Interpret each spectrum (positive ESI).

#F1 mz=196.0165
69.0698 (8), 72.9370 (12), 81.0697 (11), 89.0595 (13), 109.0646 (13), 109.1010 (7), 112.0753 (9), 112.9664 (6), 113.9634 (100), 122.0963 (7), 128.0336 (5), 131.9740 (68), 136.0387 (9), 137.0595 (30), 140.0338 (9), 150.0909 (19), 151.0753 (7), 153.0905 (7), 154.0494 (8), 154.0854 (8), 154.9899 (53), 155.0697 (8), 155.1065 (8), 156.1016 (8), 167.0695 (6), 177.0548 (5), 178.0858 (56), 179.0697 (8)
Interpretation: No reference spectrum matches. No confident formula. Observed at 7.3 min.

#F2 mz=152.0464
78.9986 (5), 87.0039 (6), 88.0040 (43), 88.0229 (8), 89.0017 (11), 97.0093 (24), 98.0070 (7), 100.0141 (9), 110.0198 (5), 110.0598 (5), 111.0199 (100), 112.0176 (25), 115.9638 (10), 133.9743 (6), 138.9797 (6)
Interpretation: Best ion formula, uncertain: C6H11KNO+. Another ion of the same compound would help confirm this. Much of the strong signal is not assigned to this ion. Observed at 7.4 min.

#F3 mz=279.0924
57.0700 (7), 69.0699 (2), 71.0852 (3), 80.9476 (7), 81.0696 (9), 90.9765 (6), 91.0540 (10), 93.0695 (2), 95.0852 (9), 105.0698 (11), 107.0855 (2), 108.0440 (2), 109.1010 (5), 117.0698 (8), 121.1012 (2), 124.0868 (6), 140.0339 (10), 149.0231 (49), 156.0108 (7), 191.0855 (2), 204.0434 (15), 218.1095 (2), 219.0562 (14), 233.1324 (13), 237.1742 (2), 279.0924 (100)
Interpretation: Best ion formula, uncertain: C18H16OP+. The call may need more than this one scan. Observed at 7.4 min.

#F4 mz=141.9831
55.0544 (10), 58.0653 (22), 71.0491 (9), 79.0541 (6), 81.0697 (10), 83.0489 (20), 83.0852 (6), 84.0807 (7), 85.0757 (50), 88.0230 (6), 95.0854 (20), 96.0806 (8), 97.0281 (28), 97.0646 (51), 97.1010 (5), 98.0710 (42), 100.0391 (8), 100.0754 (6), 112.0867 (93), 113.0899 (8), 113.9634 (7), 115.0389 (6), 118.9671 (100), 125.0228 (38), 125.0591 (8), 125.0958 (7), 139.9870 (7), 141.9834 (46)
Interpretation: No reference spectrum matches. No confident formula. Observed at 7.4 min.

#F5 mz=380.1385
91.0541 (47, C7H7+ benzyl/tropylium), 132.0806 (100, C9H10N+), 133.0844 (6), 323.1174 (14, C22H15N2O+ (C2H3NO lost)), 380.1384 (87, precursor)
Interpretation: Likely Benzomalvin B, CN1C(=O)c2ccccc2-n2c(nc3ccccc3c2=O)C1=Cc1ccccc1 (C24H17N3O2, [M+H]+). Likely class: Pyrimidodiazepines. Observed at 7.4 min.
Candidates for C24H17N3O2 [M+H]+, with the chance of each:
Benzomalvin B, CN1C(=O)c2ccccc2-n2c(nc3ccccc3c2=O)C1=Cc1ccccc1, p=0.73
none of these, p=0.27

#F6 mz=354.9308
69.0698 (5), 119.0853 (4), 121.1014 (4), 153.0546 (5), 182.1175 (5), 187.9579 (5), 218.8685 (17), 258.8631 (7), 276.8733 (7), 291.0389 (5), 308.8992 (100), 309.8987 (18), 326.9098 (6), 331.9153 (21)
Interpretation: Likely inorganic or metal-containing ion. Observed at 7.5 min.

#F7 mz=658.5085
89.0595 (100, C4H9O2+), 133.0857 (58, C6H13O3+), 177.1116 (11, C8H17O4+), 459.2806 (15, C20H43O11+)
Interpretation: Ion C33H72NO11+, likely [M+NH4]+ of C33H68O11; structure open. Likely class: Organooxygen compounds. Observed at 7.5 min.
Candidates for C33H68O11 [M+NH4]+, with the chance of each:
C13-Alcohol-10-ethoxylate, CCCCCCCCCCCCCOCCOCCOCCOCCOCCOCCOCCOCCOCCOCCO, p=0.23
CCCCCCCCCCCC(C)OCCOCCOCCOCCOCCOCCOCCOCCOCCOCCO, p=0.20
CC(C)CCCCCCCCCCOCCOCCOCCOCCOCCOCCOCCOCCOCCOCCO, p=0.05
none of these, p=0.52

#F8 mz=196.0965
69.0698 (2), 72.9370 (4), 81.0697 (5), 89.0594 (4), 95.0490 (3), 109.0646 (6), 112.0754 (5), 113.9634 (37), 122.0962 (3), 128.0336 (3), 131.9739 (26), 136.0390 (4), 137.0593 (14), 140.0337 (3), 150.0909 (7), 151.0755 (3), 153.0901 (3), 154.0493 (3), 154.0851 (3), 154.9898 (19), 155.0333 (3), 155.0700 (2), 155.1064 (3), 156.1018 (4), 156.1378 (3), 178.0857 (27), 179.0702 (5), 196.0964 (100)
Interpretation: Ion C10H14NO3+, likely [M+H]+ of C10H13NO3; structure open. Observed at 7.5 min.

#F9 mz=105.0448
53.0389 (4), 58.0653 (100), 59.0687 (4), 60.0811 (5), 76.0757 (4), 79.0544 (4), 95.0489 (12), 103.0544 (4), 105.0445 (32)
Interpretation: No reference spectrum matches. No confident formula. Observed at 7.5 min.

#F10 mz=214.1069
57.0700 (10, C4H9+), 85.0646 (8, C5H9O+), 88.0755 (13, C4H10NO+), 149.9401 (10), 172.0964 (100, C8H14NO3+ (C2H2O lost)), 172.9559 (4), 173.0999 (4), 214.1069 (31, precursor)
Interpretation: Ion C10H16NO4+, likely [M+H]+ of C10H15NO4; structure open. Observed at 7.6 min.

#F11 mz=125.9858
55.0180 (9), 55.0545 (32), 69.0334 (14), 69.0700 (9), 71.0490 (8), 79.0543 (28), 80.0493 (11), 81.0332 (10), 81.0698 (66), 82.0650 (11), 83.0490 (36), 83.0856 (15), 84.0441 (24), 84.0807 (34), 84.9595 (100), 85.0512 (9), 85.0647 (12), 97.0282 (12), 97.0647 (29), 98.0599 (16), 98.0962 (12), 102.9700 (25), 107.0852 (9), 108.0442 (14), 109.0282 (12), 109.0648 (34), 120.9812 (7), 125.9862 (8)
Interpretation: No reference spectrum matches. No confident formula. Observed at 7.7 min.

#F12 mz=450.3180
358.3074 (6, C22H41NNaO+ (C2H4O4 lost)), 360.3223 (38, C22H43NNaO+ (C2H2O4 lost)), 361.3240 (3), 450.3176 (100, precursor)
Interpretation: Best ion formula, uncertain: C24H45NNaO5+. Observed at 7.7 min.

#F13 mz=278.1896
57.0701 (19, C4H9+), 67.0542 (7, C5H7+), 71.0854 (11, C5H11+), 81.0697 (13, C6H9+), 84.0807 (15, C5H10N+), 91.0540 (52, C7H7+), 95.0855 (18, C7H11+), 105.0697 (42, C8H9+), 107.0853 (10, C8H11+), 108.0442 (7), 109.1010 (11, C8H13+), 117.0697 (33, C9H9+), 121.1009 (10, C9H13+), 124.0867 (15), 140.0336 (35), 149.0230 (74), 154.0494 (14), 156.0110 (14), 163.1479 (13, C12H19+), 191.0849 (19, C15H11+ (C5H13N lost)), 204.0433 (47), 205.1011 (7, C16H13+ (C4H11N lost)), 219.0552 (20), 233.1320 (64, C18H17+ (C2H7N lost)), 235.1688 (14), 236.1723 (65), 237.1748 (11), 278.1906 (100, precursor)
Interpretation: Composition C20H24N+; not identified further. Likely class: Dibenzocycloheptenes. Observed at 7.7 min.

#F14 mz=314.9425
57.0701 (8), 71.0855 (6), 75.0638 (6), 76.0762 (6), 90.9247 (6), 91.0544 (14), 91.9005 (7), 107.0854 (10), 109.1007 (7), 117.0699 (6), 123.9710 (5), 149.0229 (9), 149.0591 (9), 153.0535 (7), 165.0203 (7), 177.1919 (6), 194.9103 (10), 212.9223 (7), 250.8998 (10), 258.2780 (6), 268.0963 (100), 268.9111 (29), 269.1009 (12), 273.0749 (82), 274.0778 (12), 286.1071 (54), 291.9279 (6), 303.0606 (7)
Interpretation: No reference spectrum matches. No confident formula. By mass alone: 109.1007 C8H13+, 107.0854 C8H11+, 91.0544 C7H7+, 71.0855 C5H11+, 57.0701 C4H9+. Observed at 7.7 min.

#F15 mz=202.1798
57.0700 (2, C4H9+), 62.0601 (12, C2H8NO+), 79.0540 (4, C6H7+), 81.0698 (2, C6H9+), 85.0646 (2, C5H9O+), 93.0698 (2, C7H9+), 102.0547 (2, C4H8NO2+), 102.0912 (32, C5H12NO+), 109.1009 (2, C8H13+ (C3H11NO2 lost)), 114.0545 (2), 114.9560 (2), 118.0860 (3, C5H12NO2+ (C6H12 lost)), 119.9571 (6), 121.1011 (2, C9H13+ (C2H11NO2 lost)), 137.0959 (2), 137.9674 (2), 147.0801 (2), 159.1160 (2), 160.9836 (4), 161.0591 (3), 161.0956 (3), 162.0543 (5), 165.0907 (5), 166.0936 (7), 178.9598 (4), 183.1011 (4), 184.1045 (4), 202.1798 (100, precursor)
Interpretation: Ion C11H24NO2+, likely [M+H]+ of C11H23NO2; structure open. Observed at 7.8 min.
Candidates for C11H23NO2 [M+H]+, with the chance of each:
4-Hydroxy-1-(2-hydroxyethyl)-2,2,6,6-tetramethylpiperidine, CC1(C)CC(O)CC(C)(C)N1CCO, p=0.42
none of these, p=0.58

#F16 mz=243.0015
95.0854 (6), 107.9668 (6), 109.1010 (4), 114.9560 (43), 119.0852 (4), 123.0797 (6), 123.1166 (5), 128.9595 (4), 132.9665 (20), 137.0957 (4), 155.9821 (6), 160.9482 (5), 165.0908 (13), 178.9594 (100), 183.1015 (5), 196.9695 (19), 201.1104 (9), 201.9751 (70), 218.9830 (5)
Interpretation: Likely inorganic or metal-containing ion. Observed at 7.8 min.

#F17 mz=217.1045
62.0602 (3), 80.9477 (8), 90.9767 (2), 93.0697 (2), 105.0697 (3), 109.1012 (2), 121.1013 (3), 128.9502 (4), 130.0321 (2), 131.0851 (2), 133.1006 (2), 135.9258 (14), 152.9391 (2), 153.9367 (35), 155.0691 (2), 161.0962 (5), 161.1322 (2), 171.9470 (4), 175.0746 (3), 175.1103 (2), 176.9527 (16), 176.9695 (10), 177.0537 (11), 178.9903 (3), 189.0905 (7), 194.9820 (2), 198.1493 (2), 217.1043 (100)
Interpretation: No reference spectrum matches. No confident formula. By mass alone: 133.1006 C10H13+, 131.0851 C10H11+, 105.0697 C8H9+, 93.0697 C7H9+, 62.0602 C2H8NO+. Observed at 7.9 min.

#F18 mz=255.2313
57.0701 (72, C4H9+), 69.0699 (53, C5H9+), 70.9443 (14), 71.0854 (35, C5H11+), 81.0697 (43, C6H9+), 83.0853 (38, C6H11+), 85.0646 (11, C5H9O+), 85.1011 (13, C6H13+), 93.0695 (12, C7H9+), 95.0853 (13, C7H11+), 97.1010 (34, C7H13+), 107.0854 (13, C8H11+), 109.1009 (37, C8H13+), 111.0803 (11, C7H11O+), 121.1012 (12, C9H13+), 125.0958 (15, C8H13O+), 130.1587 (33), 135.1163 (15, C10H15+), 149.1324 (15), 172.0978 (54), 195.1372 (29), 213.1287 (12), 213.1591 (13), 214.0478 (12), 214.1081 (71), 214.1428 (37), 214.2162 (100), 237.1844 (16)
Interpretation: Composition C16H31O2+; not identified further. Observed at 7.9 min.

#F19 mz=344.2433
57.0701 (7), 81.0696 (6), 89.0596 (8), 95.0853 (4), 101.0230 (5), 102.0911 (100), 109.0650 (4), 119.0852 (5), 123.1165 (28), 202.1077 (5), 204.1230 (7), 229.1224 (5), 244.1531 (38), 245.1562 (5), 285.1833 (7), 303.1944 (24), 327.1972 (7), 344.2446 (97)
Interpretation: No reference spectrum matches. Formula candidates: C18H34NO5+, score 0.32. By mass alone: 123.1165 C9H15+, 102.0911 C5H12NO+, 89.0596 C4H9O2+, 81.0696 C6H9+, 57.0701 C4H9+. Observed at 7.9 min.

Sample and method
Instrument: Q Exactive
Run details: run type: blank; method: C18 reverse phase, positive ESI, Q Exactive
Study: Chemical and Genetic Fungal Diversity
Keywords: LCMS, ALTERNARIA
